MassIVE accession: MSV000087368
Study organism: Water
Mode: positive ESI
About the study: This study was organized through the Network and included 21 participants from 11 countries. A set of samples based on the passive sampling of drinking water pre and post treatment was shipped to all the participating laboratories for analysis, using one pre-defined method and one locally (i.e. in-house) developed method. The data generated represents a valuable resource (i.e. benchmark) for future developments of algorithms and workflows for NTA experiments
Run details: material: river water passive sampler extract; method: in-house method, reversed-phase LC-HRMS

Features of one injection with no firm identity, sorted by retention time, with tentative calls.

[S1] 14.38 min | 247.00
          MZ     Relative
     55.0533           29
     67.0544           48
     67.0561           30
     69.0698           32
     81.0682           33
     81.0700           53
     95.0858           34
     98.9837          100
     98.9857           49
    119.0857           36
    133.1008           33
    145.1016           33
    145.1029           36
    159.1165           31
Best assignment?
Fragments with one fitting formula: 67.0544 C5H7+. No formula scored well. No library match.

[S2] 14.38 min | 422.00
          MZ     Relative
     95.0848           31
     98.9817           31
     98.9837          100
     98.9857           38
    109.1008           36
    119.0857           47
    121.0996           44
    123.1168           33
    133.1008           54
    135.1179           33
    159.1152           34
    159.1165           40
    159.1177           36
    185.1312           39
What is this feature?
Likely inorganic or metal-containing ion. This scan alone may not settle the call. (p = 0.78)

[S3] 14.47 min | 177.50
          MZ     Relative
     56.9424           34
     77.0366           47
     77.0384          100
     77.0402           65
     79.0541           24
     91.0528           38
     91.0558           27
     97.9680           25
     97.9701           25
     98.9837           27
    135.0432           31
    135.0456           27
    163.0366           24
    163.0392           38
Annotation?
No formula scored well. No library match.

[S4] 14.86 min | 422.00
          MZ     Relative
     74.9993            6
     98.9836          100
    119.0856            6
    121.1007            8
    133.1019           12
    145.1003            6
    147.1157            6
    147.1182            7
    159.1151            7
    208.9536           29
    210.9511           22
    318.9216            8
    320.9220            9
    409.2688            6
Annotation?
Likely inorganic or metal-containing ion. This scan alone may not settle the call. (p = 0.78)

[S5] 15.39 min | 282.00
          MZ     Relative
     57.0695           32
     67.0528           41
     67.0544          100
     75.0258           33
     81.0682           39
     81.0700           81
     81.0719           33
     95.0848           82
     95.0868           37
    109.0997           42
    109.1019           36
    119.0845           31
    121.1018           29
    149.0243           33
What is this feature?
Fragments with one fitting formula: 81.0700 C6H9+, 67.0544 C5H7+, 57.0695 C4H9+. No formula scored well. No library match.

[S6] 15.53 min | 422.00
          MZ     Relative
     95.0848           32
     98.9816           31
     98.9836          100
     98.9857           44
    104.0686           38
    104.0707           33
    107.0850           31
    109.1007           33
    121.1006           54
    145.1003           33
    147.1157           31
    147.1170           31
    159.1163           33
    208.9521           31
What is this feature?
Likely inorganic or metal-containing ion. This scan alone may not settle the call. (p = 0.78)

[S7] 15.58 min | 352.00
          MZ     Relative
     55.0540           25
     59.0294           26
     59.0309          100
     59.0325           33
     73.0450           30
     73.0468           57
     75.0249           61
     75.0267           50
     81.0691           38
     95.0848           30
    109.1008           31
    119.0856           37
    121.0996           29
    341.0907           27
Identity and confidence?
Fragments with one fitting formula: 119.0856 C9H11+, 55.0540 C4H7+. No formula scored well. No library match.

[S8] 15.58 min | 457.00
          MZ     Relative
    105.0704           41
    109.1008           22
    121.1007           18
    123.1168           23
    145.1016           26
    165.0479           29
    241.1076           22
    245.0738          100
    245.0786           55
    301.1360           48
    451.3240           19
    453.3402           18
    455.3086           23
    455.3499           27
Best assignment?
Fragments with one fitting formula: 123.1168 C9H15+, 105.0704 C8H9+. No formula scored well. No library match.

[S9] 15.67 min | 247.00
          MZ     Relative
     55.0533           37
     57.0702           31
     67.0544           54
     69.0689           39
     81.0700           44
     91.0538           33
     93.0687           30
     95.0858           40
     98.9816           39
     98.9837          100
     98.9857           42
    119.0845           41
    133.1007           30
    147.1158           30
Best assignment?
Fragments with one fitting formula: 67.0544 C5H7+. No formula scored well. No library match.

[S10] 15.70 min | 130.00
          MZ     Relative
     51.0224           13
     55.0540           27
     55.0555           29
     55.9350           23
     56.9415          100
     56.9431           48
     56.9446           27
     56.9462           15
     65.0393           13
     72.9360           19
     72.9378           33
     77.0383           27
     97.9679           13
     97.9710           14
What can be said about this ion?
No formula scored well. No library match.

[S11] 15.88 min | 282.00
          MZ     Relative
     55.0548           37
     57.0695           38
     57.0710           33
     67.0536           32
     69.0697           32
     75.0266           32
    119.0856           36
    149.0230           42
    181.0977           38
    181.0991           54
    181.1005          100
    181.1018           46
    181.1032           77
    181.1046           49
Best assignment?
Fragments with one fitting formula: 69.0697 C5H9+, 57.0695 C4H9+. No formula scored well. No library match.

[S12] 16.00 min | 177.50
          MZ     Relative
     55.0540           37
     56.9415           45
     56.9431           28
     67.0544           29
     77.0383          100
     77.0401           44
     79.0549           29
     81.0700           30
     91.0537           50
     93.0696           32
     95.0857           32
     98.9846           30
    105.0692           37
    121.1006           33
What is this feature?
No formula scored well. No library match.

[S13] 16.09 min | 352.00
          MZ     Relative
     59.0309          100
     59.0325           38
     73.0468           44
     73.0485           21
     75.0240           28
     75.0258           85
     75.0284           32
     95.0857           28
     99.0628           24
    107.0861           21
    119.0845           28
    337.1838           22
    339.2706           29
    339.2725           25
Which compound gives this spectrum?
Fragments with one fitting formula: 107.0861 C8H11+, 95.0857 C7H11+. No formula scored well. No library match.

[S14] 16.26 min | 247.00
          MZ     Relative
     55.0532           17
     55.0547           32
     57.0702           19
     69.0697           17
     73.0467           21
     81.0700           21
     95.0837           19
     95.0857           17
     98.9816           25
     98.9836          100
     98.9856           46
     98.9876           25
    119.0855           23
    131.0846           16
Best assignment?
Fragments with one fitting formula: 55.0547 C4H7+. No formula scored well. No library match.

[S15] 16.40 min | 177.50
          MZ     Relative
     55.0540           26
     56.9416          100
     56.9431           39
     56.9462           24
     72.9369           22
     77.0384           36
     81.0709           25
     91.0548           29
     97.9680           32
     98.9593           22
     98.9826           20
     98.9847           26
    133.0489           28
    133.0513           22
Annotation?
No formula scored well. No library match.

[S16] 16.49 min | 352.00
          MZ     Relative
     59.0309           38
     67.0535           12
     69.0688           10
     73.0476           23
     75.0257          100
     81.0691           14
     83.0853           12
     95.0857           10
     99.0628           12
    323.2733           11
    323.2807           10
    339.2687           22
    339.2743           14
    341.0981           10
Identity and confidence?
Fragments with one fitting formula: 95.0857 C7H11+, 83.0853 C6H11+. No formula scored well. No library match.

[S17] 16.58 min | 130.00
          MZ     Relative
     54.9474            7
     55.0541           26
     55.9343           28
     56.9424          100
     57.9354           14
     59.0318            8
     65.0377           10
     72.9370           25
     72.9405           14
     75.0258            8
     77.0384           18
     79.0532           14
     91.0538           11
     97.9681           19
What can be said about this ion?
No formula scored well. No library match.

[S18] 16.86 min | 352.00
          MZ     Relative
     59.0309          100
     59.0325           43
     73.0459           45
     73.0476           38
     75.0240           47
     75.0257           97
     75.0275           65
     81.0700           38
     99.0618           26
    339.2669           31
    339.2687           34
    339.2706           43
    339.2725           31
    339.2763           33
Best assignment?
Fragments with one fitting formula: 81.0700 C6H9+. No formula scored well. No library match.

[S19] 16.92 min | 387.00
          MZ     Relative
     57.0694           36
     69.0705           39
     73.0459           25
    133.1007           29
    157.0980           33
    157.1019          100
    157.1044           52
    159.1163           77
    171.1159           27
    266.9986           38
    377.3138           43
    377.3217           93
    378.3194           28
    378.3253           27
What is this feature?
No formula scored well. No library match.

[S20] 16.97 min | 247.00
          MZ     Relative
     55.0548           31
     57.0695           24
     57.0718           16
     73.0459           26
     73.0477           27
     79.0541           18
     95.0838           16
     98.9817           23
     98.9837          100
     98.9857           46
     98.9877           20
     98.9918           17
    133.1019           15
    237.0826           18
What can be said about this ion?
Fragments with one fitting formula: 79.0541 C6H7+. No formula scored well. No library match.

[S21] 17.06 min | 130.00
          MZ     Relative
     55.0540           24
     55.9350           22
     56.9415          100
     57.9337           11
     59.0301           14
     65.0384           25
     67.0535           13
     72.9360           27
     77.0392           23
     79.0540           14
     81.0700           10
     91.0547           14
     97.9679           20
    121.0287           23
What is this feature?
No formula scored well. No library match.

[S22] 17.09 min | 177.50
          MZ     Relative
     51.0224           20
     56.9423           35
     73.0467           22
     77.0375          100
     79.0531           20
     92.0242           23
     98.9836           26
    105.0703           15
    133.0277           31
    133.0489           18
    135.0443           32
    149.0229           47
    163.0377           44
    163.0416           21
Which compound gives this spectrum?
No formula scored well. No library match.

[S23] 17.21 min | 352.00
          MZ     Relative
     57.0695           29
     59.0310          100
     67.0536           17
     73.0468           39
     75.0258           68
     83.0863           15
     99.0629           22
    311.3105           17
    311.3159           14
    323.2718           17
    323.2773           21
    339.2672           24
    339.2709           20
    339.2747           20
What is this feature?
Fragments with one fitting formula: 57.0695 C4H9+. No formula scored well. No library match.

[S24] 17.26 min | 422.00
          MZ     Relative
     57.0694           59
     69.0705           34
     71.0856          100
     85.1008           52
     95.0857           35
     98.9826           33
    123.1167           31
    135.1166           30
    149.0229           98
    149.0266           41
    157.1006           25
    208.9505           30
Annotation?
Fragments with one fitting formula: 135.1166 C10H15+, 123.1167 C9H15+, 95.0857 C7H11+, 85.1008 C6H13+, 71.0856 C5H11+. No formula scored well. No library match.

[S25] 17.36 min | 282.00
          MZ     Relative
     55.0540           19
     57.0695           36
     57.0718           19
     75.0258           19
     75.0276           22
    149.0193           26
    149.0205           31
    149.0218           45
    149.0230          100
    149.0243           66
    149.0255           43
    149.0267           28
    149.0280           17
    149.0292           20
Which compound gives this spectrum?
Fragments with one fitting formula: 57.0695 C4H9+, 55.0540 C4H7+. No formula scored well. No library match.

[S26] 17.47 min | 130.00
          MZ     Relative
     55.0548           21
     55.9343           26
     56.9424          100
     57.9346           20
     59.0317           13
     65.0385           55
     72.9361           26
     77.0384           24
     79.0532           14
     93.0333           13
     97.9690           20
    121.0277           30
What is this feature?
No formula scored well. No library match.

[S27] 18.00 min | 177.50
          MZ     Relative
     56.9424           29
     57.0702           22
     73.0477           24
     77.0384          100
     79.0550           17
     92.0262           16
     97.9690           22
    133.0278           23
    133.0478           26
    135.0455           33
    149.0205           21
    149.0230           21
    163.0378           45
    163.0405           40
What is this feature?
No formula scored well. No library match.

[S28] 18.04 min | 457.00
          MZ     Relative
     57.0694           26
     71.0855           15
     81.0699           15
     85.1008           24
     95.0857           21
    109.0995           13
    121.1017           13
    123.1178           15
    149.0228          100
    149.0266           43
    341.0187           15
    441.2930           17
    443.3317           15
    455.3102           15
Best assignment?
Fragments with one fitting formula: 95.0857 C7H11+, 85.1008 C6H13+, 81.0699 C6H9+, 71.0855 C5H11+. No formula scored well. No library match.

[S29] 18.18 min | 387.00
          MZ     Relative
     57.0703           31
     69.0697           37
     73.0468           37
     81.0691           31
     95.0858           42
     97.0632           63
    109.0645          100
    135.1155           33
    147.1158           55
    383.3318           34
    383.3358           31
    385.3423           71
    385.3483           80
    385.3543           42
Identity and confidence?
Fragments with one fitting formula: 109.0645 C7H9O+, 95.0858 C7H11+, 69.0697 C5H9+, 57.0703 C4H9+. No formula scored well. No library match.
